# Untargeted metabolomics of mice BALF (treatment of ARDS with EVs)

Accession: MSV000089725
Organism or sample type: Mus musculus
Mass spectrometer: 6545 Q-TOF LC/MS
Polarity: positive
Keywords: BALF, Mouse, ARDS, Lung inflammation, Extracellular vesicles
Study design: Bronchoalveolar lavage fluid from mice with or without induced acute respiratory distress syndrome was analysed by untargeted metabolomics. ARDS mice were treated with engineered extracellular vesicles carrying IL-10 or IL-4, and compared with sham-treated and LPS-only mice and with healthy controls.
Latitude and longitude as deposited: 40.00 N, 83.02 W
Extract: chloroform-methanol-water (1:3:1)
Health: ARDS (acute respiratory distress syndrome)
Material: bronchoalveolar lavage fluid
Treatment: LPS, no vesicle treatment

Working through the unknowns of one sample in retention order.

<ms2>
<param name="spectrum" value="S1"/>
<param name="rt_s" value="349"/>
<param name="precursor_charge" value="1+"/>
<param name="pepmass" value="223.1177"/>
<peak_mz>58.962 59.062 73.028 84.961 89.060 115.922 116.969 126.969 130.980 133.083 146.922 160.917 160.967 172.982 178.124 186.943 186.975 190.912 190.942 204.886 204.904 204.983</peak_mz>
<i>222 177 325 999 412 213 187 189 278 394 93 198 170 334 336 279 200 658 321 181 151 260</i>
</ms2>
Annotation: The ion is C9H19O6+. A better scan would help confirm this. Much of the strong signal is not assigned to this ion.

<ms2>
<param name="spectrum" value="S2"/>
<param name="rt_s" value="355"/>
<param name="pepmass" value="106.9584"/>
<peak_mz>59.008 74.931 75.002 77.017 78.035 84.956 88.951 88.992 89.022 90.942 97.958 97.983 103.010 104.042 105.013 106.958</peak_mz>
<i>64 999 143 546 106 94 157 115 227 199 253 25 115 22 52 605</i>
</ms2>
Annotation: Precursor loses CH4O to 74.931.

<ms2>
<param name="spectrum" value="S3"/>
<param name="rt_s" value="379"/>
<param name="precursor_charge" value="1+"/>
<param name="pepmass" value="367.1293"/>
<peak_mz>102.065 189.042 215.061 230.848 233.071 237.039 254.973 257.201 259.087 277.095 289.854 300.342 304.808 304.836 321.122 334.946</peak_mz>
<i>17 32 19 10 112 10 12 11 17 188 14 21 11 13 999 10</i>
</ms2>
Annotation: Precursor loses CH2O2 to 321.122. Formula candidates: C20H19N2O5+ 0.78. Top candidate: [M+H]+ of C20H18N2O5. Assuming C20H19N2O5+: assigned ions: 321.122 C19H17N2O3+, 233.071 C15H9N2O+.

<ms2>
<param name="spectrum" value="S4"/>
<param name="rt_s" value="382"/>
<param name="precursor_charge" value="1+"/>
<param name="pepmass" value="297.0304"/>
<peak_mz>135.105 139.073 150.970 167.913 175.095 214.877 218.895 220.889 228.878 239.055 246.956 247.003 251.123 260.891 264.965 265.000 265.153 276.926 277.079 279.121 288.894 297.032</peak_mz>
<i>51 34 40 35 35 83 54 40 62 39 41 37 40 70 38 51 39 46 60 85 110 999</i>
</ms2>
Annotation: Tentative composition C13H10N2NaO3S+. Another ion of the same compound would help confirm this.

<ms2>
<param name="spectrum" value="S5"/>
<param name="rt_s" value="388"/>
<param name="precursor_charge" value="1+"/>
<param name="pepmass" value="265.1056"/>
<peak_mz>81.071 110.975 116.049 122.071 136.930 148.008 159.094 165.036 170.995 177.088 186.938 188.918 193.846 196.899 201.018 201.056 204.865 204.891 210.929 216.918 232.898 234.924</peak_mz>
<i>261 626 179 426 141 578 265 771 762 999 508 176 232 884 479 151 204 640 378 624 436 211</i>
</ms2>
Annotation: Unassigned.

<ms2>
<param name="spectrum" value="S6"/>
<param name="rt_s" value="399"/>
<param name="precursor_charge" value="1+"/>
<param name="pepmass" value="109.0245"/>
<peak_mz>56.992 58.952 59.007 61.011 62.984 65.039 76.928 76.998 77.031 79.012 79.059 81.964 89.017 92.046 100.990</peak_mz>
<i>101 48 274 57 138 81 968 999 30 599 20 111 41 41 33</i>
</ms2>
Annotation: Precursor loses CH4O to 76.998.

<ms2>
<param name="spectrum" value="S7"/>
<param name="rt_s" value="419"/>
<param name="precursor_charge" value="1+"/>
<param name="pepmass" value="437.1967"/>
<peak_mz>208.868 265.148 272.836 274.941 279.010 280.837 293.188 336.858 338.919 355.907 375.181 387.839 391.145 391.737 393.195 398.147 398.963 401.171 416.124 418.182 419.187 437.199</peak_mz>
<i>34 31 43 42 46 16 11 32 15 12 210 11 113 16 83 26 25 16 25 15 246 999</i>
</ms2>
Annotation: Precursor loses H2O to 419.187. Formula candidates: C18H33N2O8S+ 0.16; C21H30ClN4O4+ 0.10.

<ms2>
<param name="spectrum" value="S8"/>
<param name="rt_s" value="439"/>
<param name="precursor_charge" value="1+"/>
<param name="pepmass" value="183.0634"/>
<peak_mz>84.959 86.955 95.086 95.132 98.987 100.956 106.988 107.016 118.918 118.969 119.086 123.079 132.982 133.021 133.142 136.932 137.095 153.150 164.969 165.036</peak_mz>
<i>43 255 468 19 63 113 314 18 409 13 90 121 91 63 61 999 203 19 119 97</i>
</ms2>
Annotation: No annotation.

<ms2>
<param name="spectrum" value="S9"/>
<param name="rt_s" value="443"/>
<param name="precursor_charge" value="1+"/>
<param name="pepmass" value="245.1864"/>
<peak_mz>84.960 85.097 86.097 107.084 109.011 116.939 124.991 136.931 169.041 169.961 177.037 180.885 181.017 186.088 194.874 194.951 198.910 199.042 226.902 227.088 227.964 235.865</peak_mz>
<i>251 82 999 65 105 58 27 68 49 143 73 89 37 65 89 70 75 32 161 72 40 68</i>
<ion>"" "" "C5H12N+" "" "" "" "" "" "" "" "" "" "" "" "" "" "" "" "" "" "" ""</ion>
</ms2>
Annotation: Likely formula C12H24N2O3 ([M+H]+, ion C12H25N2O3+). Class: Carboxylic acids and derivatives. Estimated probability 0.83.
Chance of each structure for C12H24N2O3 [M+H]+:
  Leucylleucine, CC(C)CC(N)C(=O)NC(CC(C)C)C(=O)O 0.09
  H-Leu-Ile-OH, CCC(C)C(NC(=O)C(N)CC(C)C)C(=O)O 0.04
  something else 0.87

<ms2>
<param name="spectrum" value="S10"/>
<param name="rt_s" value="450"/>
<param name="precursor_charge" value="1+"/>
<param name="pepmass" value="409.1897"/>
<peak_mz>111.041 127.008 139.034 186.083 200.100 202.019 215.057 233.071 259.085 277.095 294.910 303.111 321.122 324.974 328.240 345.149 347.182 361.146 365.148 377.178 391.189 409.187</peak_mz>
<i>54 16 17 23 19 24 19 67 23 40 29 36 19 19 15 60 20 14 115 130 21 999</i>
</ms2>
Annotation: No annotation.

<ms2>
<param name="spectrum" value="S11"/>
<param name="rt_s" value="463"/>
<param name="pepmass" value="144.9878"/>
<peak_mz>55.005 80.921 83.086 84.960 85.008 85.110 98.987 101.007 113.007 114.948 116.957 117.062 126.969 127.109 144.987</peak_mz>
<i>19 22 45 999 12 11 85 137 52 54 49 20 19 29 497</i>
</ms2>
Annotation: Reads as inorganic or metal-containing ion. Estimated probability 0.80.

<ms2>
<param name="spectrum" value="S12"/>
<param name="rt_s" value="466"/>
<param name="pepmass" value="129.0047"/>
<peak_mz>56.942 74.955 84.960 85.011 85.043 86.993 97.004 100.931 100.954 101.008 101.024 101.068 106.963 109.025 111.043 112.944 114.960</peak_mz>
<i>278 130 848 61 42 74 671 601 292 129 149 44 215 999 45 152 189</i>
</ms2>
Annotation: Precursor loses CO to 101.008.

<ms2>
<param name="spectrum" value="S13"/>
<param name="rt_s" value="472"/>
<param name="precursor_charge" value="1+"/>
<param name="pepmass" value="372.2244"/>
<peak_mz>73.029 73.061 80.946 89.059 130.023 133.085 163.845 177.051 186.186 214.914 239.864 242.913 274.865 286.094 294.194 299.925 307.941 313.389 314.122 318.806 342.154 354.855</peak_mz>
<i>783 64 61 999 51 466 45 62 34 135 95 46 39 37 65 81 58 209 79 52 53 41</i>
<ion>"C3H5O2+" "" "" "C4H9O2+" "" "C6H13O3+" "" "" "" "" "" "" "" "" "C13H28NO6+ loss of C2H6O3" "" "" "" "" "" "" ""</ion>
</ms2>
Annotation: [M+NH4]+ of C15H30O9, probably O=C(O)CCOCCOCCOCCOCCOCCOCCO. Estimated probability 0.72.
Chance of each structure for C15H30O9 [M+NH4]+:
  O=C(O)CCOCCOCCOCCOCCOCCOCCO 0.72
  something else 0.28

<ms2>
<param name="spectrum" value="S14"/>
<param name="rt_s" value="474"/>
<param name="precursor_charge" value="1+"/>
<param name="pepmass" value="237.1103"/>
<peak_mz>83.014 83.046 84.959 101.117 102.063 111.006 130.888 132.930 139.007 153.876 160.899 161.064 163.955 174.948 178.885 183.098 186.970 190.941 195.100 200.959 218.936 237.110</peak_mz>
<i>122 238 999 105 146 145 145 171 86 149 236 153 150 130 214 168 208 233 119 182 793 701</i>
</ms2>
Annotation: Precursor loses C2H2O to 195.100.

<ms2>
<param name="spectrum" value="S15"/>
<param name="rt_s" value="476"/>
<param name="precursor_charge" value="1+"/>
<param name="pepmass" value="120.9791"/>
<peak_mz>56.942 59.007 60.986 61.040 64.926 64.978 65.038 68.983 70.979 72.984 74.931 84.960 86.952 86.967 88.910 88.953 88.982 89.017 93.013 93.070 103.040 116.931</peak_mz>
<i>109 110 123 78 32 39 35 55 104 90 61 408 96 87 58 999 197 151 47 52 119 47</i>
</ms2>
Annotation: Precursor loses CH4O to 88.953.

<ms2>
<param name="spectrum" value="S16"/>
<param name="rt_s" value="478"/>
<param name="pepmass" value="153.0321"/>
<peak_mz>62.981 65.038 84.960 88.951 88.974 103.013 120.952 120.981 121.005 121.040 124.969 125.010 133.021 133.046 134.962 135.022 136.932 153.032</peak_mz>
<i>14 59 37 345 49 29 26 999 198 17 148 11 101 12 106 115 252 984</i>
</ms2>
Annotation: Precursor loses H2O to 135.022, CH4O to 121.005.

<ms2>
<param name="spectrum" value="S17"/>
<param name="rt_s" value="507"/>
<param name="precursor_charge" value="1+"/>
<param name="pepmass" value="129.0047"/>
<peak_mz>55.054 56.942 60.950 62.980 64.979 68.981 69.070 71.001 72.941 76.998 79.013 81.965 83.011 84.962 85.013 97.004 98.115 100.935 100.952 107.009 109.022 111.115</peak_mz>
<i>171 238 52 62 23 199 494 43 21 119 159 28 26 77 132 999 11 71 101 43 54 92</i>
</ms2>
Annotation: No confident match or formula.

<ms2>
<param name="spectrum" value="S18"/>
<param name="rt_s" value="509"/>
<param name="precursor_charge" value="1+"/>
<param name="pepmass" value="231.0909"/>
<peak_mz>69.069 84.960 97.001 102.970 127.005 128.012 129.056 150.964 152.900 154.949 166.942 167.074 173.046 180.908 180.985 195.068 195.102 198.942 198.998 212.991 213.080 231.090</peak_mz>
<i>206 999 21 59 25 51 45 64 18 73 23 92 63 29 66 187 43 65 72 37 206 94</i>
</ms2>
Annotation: Precursor loses H2O to 213.080.

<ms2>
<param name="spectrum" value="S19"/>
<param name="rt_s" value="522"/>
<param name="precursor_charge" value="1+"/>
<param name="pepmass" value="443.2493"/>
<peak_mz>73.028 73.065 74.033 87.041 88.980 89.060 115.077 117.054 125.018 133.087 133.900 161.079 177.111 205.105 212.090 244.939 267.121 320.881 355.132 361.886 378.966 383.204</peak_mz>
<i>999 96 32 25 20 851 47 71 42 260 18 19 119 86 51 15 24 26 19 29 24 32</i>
<ion>"C3H5O2+" "C4H9O+" "" "" "" "C4H9O2+" "" "C5H9O3+" "" "C6H13O3+" "" "" "" "" "" "" "" "" "" "" "" ""</ion>
</ms2>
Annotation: Likely formula C19H38O11 ([M+H]+, ion C19H39O11+). Estimated probability 0.75.
Chance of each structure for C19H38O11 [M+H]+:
  O=COCCOCCOCCOCCOCCOCCOCCOCCOCCO (in silico) 0.17
  O=C(O)CCOCCOCCOCCOCCOCCOCCOCCOCCO 0.05
  something else 0.78

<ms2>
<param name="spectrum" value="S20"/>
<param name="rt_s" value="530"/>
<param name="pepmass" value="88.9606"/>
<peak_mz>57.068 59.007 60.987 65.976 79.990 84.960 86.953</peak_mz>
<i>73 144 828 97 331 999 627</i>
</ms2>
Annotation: Reads as inorganic or metal-containing ion. A better scan would help confirm this. Estimated probability 0.67.

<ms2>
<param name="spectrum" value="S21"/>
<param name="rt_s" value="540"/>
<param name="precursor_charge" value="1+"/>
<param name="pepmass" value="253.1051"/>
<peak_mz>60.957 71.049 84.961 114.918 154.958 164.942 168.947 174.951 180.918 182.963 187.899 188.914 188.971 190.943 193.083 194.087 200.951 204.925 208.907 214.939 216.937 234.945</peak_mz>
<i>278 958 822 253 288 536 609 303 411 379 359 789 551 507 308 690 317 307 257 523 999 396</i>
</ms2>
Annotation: Precursor loses C2H4O2 to 193.083.

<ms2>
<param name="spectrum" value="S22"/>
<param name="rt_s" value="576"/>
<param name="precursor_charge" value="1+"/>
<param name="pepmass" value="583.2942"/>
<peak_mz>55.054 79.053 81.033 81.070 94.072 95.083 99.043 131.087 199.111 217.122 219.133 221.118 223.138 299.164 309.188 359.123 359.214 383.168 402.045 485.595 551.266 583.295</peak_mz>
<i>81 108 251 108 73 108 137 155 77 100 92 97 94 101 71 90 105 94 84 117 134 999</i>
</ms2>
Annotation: Precursor loses CH4O to 551.266.
